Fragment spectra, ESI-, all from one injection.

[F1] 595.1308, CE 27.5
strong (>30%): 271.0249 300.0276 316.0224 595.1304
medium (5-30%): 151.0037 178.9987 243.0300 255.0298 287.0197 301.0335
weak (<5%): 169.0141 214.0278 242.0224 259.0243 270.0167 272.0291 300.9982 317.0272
[M-H]- of C26H28O16; a weak lead is CC1OC(Oc2c(-c3cc(O)c(O)c(O)c3)oc3cc(O)cc(O)c3c2=O)C(OC2OCC(O)C(O)C2O)C(O)C1O or something close to it. Class: Flavonoids. Confidence 0.51.
Peaks: m/z 243.0300 C13H7O5- | m/z 259.0243 C13H7O6- | m/z 300.0276 C15H8O7-• | m/z 316.0224 C15H8O8-• | m/z 595.1304 C26H27O16- (precursor)

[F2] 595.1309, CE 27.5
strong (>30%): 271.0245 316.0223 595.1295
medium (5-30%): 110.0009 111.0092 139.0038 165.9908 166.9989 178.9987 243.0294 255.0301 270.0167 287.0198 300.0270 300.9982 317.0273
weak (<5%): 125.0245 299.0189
[M-H]- of C26H28O16; a weak lead is CC1OC(Oc2c(-c3cc(O)c(O)c(O)c3)oc3cc(O)cc(O)c3c2=O)C(OC2OCC(O)C(O)C2O)C(O)C1O or something close to it. Class: Flavonoids. Confidence 0.51.
Peaks: m/z 111.0092 C5H3O3- | m/z 125.0245 C6H5O3- | m/z 243.0294 C13H7O5- | m/z 316.0223 C15H8O8-• | m/z 595.1295 C26H27O16- (precursor)

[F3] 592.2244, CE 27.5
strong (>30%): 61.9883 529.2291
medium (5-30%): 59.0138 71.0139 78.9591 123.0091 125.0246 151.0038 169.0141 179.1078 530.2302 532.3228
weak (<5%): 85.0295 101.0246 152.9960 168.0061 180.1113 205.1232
By mass alone: 125.0246 C6H5O3-, 71.0139 C3H3O2-, 59.0138 C2H3O2-. No formula scored well. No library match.

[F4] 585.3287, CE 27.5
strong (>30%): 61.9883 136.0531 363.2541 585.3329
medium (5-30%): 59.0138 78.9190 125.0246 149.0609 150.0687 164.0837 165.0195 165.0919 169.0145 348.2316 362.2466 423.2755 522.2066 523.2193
Neutral losses: C6H10O5 to 423.2755. By mass alone: 125.0246 C6H5O3-, 59.0138 C2H3O2-. No formula scored well. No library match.

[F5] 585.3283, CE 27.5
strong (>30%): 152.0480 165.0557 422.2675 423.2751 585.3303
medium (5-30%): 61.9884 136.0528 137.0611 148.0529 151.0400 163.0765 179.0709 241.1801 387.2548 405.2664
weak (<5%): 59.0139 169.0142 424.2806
Best ion formula, uncertain: C30H49O11-. Confidence 0.60.
Peaks: m/z 59.0139 C2H3O2- | m/z 137.0611 C8H9O2- | m/z 151.0400 C8H7O3- | m/z 152.0480 C8H8O3-• | m/z 163.0765 C10H11O2- | m/z 165.0557 C9H9O3- | m/z 169.0142 C7H5O5- | m/z 179.0709 C10H11O3- | m/z 387.2548 C24H35O4- | m/z 405.2664 C24H37O5- | m/z 422.2675 C24H38O6-• | m/z 423.2751 C24H39O6- | m/z 585.3303 C30H49O11- (precursor)

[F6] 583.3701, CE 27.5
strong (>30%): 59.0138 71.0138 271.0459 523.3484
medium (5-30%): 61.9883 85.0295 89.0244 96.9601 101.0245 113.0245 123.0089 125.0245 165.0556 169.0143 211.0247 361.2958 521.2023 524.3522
Tentative formulas, best first: C28H55O12- (score 0.82, explains 80%). Under C28H55O12-: assigned ions: 523.3484 C26H51O10-, 361.2958 C20H41O5-, 271.0459 C11H11O8-, 211.0247 C9H7O6-, 169.0143 C7H5O5-, 165.0556 C9H9O3-, 125.0245 C6H5O3-, 113.0245 C5H5O3-, 101.0245 C4H5O3-, 89.0244 C3H5O3-, 85.0295 C4H5O2-, 71.0138 C3H3O2-, 59.0138 C2H3O2-. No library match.

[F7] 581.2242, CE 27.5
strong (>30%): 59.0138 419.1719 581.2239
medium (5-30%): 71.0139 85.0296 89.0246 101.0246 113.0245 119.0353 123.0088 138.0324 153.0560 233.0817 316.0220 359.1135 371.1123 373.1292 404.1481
C28H37O13-; most likely C28H38O13 as [M-H]-. No structure assigned. Confidence 0.99.
Peaks: m/z 59.0138 C2H3O2- | m/z 71.0139 C3H3O2- | m/z 85.0296 C4H5O2- | m/z 89.0246 C3H5O3- | m/z 101.0246 C4H5O3- | m/z 113.0245 C5H5O3- | m/z 119.0353 C4H7O4- | m/z 138.0324 C7H6O3-• | m/z 153.0560 C8H9O3- | m/z 233.0817 C13H13O4- | m/z 359.1135 C19H19O7- | m/z 373.1292 C20H21O7- | m/z 404.1481 C21H24O8-• | m/z 419.1719 C22H27O8- | m/z 581.2239 C28H37O13- (precursor)
Possible structures for C28H38O13 [M-H]- (probability): Lyoniresinol 9-glucoside, COc1cc(C2c3c(cc(OC)c(O)c3OC)CC(COC3OC(CO)C(O)C(O)C3O)C2CO)cc(OC)c1O, p=0.10 | Lyoniresinol 9'-glucoside, COc1cc(C2c3c(cc(OC)c(O)c3OC)CC(CO)C2COC2OC(CO)C(O)C(O)C2O)cc(OC)c1O, p=0.08 | not listed, p=0.82

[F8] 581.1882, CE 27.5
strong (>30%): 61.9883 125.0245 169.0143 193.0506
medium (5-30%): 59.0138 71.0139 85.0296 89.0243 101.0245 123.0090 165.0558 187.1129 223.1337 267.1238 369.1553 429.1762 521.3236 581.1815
Ion formula C27H33O14-; adduct and structure open. Confidence 1.00.
Peaks: m/z 59.0138 C2H3O2- | m/z 71.0139 C3H3O2- | m/z 85.0296 C4H5O2- | m/z 89.0243 C3H5O3- | m/z 101.0245 C4H5O3- | m/z 125.0245 C6H5O3- | m/z 165.0558 C9H9O3- | m/z 169.0143 C7H5O5- | m/z 187.1129 C13H15O- | m/z 193.0506 C10H9O4- | m/z 223.1337 C13H19O3- | m/z 267.1238 C14H19O5- | m/z 369.1553 C18H25O8- | m/z 429.1762 C20H29O10-

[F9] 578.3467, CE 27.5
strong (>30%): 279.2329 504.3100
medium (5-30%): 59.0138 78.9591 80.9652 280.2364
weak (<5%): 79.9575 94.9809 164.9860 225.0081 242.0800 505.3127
Probably LPC 18:2, C26H50NO7P, as [M+CH3COO]-. Confidence 0.87.
Peaks: m/z 59.0138 C2H3O2- | m/z 78.9591 O3P- | m/z 279.2329 C18H31O2- | m/z 504.3100 C25H47NO7P-

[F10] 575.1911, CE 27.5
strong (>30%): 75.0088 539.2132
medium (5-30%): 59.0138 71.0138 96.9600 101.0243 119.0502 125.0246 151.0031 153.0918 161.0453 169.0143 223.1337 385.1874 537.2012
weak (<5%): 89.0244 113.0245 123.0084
By mass alone: 125.0246 C6H5O3-, 119.0502 C8H7O-, 101.0243 C4H5O3-, 75.0088 C2H3O3-, 71.0138 C3H3O2-, 59.0138 C2H3O2-. No formula scored well. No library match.

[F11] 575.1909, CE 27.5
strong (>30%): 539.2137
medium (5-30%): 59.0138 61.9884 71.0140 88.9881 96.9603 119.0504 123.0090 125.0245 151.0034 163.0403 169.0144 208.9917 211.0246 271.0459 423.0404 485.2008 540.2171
Best ion formula, uncertain: C26H36ClO12-. Confidence 0.80.
Peaks: m/z 59.0138 C2H3O2- | m/z 71.0140 C3H3O2- | m/z 88.9881 C2HO4- | m/z 119.0504 C8H7O- | m/z 125.0245 C6H5O3- | m/z 163.0403 C9H7O3- | m/z 169.0144 C7H5O5- | m/z 211.0246 C9H7O6- | m/z 271.0459 C11H11O8- | m/z 539.2137 C26H35O12-

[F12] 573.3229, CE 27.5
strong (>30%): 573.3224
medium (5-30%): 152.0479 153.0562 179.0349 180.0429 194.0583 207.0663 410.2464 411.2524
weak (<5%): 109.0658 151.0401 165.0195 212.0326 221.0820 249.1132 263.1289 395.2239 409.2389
By mass alone: 153.0562 C8H9O3-, 151.0401 C8H7O3-, 109.0658 C7H9O-. No formula scored well. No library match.

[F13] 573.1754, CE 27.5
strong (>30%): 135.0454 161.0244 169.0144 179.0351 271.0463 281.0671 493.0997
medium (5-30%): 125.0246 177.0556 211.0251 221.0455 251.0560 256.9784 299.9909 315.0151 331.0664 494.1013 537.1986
Neutral losses: HCl to 537.1986. By mass alone: 125.0246 C6H5O3-. No formula scored well. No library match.

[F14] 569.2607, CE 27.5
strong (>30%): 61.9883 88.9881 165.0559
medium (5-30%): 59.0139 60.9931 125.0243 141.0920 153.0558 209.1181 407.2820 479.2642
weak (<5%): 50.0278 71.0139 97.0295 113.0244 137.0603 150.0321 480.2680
Best ion formula, uncertain: C28H41O12-. Confidence 0.64.
Peaks: m/z 59.0139 C2H3O2- | m/z 60.9931 CHO3- | m/z 71.0139 C3H3O2- | m/z 88.9881 C2HO4- | m/z 97.0295 C5H5O2- | m/z 113.0244 C5H5O3- | m/z 125.0243 C6H5O3- | m/z 137.0603 C8H9O2- | m/z 141.0920 C8H13O2- | m/z 153.0558 C8H9O3- | m/z 165.0559 C9H9O3- | m/z 209.1181 C12H17O3- | m/z 407.2820 C24H39O5-

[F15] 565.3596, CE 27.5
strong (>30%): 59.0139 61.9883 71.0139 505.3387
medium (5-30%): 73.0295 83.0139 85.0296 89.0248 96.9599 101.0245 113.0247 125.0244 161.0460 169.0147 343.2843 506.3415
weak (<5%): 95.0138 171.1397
Neutral losses: C2H4O2 to 505.3387. By mass alone: 161.0460 C6H9O5-, 125.0244 C6H5O3-, 113.0247 C5H5O3-, 101.0245 C4H5O3-, 89.0248 C3H5O3-, 85.0296 C4H5O2-, 83.0139 C4H3O2-, 73.0295 C3H5O2-, 71.0139 C3H3O2-, 59.0139 C2H3O2-. No formula scored well. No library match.

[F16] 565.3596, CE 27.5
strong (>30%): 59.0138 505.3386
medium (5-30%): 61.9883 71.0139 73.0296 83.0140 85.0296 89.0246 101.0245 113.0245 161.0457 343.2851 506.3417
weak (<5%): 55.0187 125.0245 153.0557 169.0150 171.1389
Neutral losses: C2H4O2 to 505.3386. Tentative formulas, best first: C28H53O11- (score 0.87, explains 87%). Under C28H53O11-: main product ions: 505.3386 C26H49O9-, 343.2851 C20H39O4-, 171.1389 C10H19O2-, 169.0150 C7H5O5-, 161.0457 C6H9O5-, 153.0557 C8H9O3-, 125.0245 C6H5O3-, 113.0245 C5H5O3-, 101.0245 C4H5O3-, 89.0246 C3H5O3-, 85.0296 C4H5O2-, 83.0140 C4H3O2-, 73.0296 C3H5O2-, 71.0139 C3H3O2-, 59.0138 C2H3O2-. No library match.

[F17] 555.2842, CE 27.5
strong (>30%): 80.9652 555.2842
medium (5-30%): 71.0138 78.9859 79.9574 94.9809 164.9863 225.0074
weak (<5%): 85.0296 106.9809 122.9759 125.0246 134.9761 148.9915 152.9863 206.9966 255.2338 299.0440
A weak lead: SQMG 16:0, C25H48O11S, [M-H]-. Confidence 0.62.
Peaks: m/z 71.0138 C3H3O2- | m/z 78.9859 CH3O2S- | m/z 80.9652 HO3S- | m/z 85.0296 C4H5O2- | m/z 94.9809 CH3O3S- | m/z 106.9809 C2H3O3S- | m/z 122.9759 C2H3O4S- | m/z 125.0246 C6H5O3- | m/z 134.9761 C3H3O4S- | m/z 148.9915 C4H5O4S- | m/z 152.9863 C3H5O5S- | m/z 164.9863 C4H5O5S- | m/z 206.9966 C6H7O6S- | m/z 225.0074 C6H9O7S- | m/z 255.2338 C16H31O2- | m/z 299.0440 C9H15O9S- | m/z 555.2842 C25H47O11S- (precursor)

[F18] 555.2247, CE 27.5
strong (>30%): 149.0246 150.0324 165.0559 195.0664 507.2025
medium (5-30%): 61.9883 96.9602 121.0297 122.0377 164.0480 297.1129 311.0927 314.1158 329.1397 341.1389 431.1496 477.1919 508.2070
[M-H]- of C30H36O10; a weak lead is COc1cc(C(O)C(CO)Oc2ccc(C3Oc4c(OC)cc(CCCO)cc4C3CO)cc2OC)ccc1O or something close to it. Confidence 0.52.
Peaks: m/z 121.0297 C7H5O2- | m/z 122.0377 C7H6O2-• | m/z 149.0246 C8H5O3- | m/z 150.0324 C8H6O3-• | m/z 164.0480 C9H8O3-• | m/z 165.0559 C9H9O3- | m/z 195.0664 C10H11O4- | m/z 297.1129 C18H17O4- | m/z 311.0927 C18H15O5- | m/z 329.1397 C19H21O5- | m/z 477.1919 C28H29O7- | m/z 507.2025 C29H31O8-
Possible structures for C30H36O10 [M-H]- (probability): COc1cc(C(O)C(CO)Oc2ccc(C3Oc4c(OC)cc(CCCO)cc4C3CO)cc2OC)ccc1O, p=0.33 | COc1cc(CC2COC(c3ccc(OC(CO)C(O)c4ccc(O)c(OC)c4)c(OC)c3)C2CO)ccc1O, p=0.09 | COc1cc(C(O)C(CO)Oc2ccc(C3c4cc(O)c(OC)cc4CC(CO)C3CO)cc2OC)ccc1O, p=0.04 | not listed, p=0.54

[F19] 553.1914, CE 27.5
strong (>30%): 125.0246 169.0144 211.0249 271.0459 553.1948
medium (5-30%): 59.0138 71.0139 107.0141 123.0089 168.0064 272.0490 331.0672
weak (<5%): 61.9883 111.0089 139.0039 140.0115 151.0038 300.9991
[M-H]- of C26H34O13; a weak lead is CC(C=CC1(O)C2(C)COC1(C)CC(=O)C2)OC1OC(COC(=O)c2cc(O)c(O)c(O)c2)C(O)C(O)C1O or something close to it. Confidence 0.51.
Peaks: m/z 59.0138 C2H3O2- | m/z 71.0139 C3H3O2- | m/z 125.0246 C6H5O3- | m/z 168.0064 C7H4O5-• | m/z 169.0144 C7H5O5- | m/z 211.0249 C9H7O6- | m/z 271.0459 C11H11O8- | m/z 331.0672 C13H15O10- | m/z 553.1948 C26H33O13- (precursor)
Possible structures for C26H34O13 [M-H]- (probability): CC(C=CC1(O)C2(C)COC1(C)CC(=O)C2)OC1OC(COC(=O)c2cc(O)c(O)c(O)c2)C(O)C(O)C1O, p=0.34 | not listed, p=0.66

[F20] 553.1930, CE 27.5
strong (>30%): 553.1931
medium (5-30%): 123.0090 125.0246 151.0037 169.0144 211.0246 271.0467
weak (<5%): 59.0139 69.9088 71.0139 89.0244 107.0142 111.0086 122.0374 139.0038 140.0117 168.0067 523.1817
[M-H]- of C26H34O13; a weak lead is CC(C=CC1(O)C2(C)COC1(C)CC(=O)C2)OC1OC(COC(=O)c2cc(O)c(O)c(O)c2)C(O)C(O)C1O or something close to it. Confidence 0.51.
Peaks: m/z 59.0139 C2H3O2- | m/z 71.0139 C3H3O2- | m/z 89.0244 C3H5O3- | m/z 111.0086 C5H3O3- | m/z 125.0246 C6H5O3- | m/z 140.0117 C6H4O4-• | m/z 168.0067 C7H4O5-• | m/z 169.0144 C7H5O5- | m/z 211.0246 C9H7O6- | m/z 271.0467 C11H11O8- | m/z 523.1817 C25H31O12- | m/z 553.1931 C26H33O13- (precursor)
Possible structures for C26H34O13 [M-H]- (probability): CC(C=CC1(O)C2(C)COC1(C)CC(=O)C2)OC1OC(COC(=O)c2cc(O)c(O)c(O)c2)C(O)C(O)C1O, p=0.34 | not listed, p=0.66

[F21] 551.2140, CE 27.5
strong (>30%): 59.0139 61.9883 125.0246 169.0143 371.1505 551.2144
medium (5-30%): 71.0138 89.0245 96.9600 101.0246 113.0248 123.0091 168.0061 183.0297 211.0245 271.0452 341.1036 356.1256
Best ion formula, uncertain: C27H35O12-. Confidence 0.63.
Peaks: m/z 59.0139 C2H3O2- | m/z 71.0138 C3H3O2- | m/z 89.0245 C3H5O3- | m/z 101.0246 C4H5O3- | m/z 113.0248 C5H5O3- | m/z 125.0246 C6H5O3- | m/z 168.0061 C7H4O5-• | m/z 169.0143 C7H5O5- | m/z 183.0297 C8H7O5- | m/z 211.0245 C9H7O6- | m/z 341.1036 C19H17O6- | m/z 371.1505 C21H23O6- | m/z 551.2144 C27H35O12- (precursor)

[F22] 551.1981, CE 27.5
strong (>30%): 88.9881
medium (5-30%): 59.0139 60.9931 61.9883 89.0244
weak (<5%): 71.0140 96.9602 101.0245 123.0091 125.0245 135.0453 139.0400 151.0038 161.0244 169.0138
Best ion formula, uncertain: C23H35O15-. Confidence 0.51.
Peaks: m/z 59.0139 C2H3O2- | m/z 60.9931 CHO3- | m/z 88.9881 C2HO4- | m/z 89.0244 C3H5O3- | m/z 161.0244 C9H5O3- | m/z 169.0138 C7H5O5-

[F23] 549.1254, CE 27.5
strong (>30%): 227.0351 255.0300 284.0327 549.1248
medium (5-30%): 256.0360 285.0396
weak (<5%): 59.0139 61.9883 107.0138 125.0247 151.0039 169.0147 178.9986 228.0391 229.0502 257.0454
[M-H]- of C25H26O14; a weak lead is O=c1c(OC2OC(CO)C(O)C2OC2OCC(O)C(O)C2O)c(-c2ccc(O)cc2)oc2cc(O)cc(O)c12 or something close to it. Class: Flavonoids. Confidence 0.53.
Peaks: m/z 227.0351 C13H7O4- | m/z 284.0327 C15H8O6-• | m/z 549.1248 C25H25O14- (precursor)
Possible structures for C25H26O14 [M-H]- (probability): O=c1c(OC2OC(CO)C(O)C2OC2OCC(O)C(O)C2O)c(-c2ccc(O)cc2)oc2cc(O)cc(O)c12, p=0.35 | not listed, p=0.65

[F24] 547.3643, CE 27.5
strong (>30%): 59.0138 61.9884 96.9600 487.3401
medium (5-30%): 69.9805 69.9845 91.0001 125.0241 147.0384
Ion formula C32H51O7-; adduct and structure open.

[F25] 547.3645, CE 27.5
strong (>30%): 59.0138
C32H51O7-; most likely C32H52O7 as [M-H]-. No structure assigned. Confidence 0.77.
Peaks: m/z 59.0138 C2H3O2-

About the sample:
Study organism: Syzygium hancei
MS platform: Q Exactive
Project: Reference metabolome of Syzygium hancei, several tissues, redundant spectra removed
